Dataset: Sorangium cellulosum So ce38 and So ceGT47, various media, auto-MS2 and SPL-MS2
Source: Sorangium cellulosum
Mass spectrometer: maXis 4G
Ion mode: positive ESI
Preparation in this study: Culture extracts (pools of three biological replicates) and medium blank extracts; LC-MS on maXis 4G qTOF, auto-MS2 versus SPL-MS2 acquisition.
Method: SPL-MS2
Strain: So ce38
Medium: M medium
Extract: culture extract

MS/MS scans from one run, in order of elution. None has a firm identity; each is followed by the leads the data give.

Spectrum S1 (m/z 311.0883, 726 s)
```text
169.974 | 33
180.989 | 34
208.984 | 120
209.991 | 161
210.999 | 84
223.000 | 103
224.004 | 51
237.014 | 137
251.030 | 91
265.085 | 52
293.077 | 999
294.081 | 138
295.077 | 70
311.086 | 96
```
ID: Mass differences fit H2O to 293.077. Ranked ion formulas (unconfirmed): C11H20O8P+ (77% of fragment height); C16H16NaO5+ (77% of fragment height). If right, neutral C11H19O8P, [M+H]+. Under C11H20O8P+: peaks explained: 293.077 C11H18O7P+, 265.085 C10H18O6P+, 251.030 C8H12O7P+, 237.014 C7H10O7P+, 223.000 C6H8O7P+, 210.999 C5H8O7P+, 208.984 C5H6O7P+.

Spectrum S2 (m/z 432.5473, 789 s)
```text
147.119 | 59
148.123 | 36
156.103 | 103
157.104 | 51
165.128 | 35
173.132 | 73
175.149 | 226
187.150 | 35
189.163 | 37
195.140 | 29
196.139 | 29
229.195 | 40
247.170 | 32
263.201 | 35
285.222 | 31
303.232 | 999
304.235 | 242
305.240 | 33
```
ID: By mass alone: 173.132 C13H17+, 156.103 C8H14NO2+.

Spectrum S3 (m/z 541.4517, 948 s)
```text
337.265 | 146 <C23H33N2+>
338.266 | 39
541.452 | 999 <C38H57N2+ precursor>
```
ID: Ion formula probably C38H57N2+. A better scan would help confirm this.
Structure candidates for C38H56N2 [M+H]+, most likely first: Sandacrabin A, CC(C)=CCCC(C)=CCCC(C)=CCn1c(C=C(C)CCC=C(C)CCC=C(C)C)nc2cc(C)c(C)cc21 (14%); none of these (86%)

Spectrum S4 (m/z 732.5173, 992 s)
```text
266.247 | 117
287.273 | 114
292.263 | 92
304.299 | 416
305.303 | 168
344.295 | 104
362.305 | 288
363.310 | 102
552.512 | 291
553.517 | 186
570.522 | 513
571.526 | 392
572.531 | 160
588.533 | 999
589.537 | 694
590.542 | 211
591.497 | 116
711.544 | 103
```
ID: Mass differences fit C2H8NO4P to 591.497. Ranked ion formulas (unconfirmed): C39H75NO9P+ (89% of fragment height).

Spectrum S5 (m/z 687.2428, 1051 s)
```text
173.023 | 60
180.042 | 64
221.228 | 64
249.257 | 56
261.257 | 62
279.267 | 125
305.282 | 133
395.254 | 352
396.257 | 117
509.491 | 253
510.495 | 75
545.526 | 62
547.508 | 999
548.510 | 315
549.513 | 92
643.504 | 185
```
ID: Ion formula probably C36H40NaO12+. Some main peaks are unassigned, so the spectrum may be mixed.

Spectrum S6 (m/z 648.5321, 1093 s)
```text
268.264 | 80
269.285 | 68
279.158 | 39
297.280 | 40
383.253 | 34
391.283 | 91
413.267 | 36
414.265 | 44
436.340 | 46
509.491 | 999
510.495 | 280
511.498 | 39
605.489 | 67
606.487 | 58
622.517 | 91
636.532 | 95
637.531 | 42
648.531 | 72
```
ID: Ranked ion formulas (unconfirmed): C36H75NO6P+ (84% of fragment height).
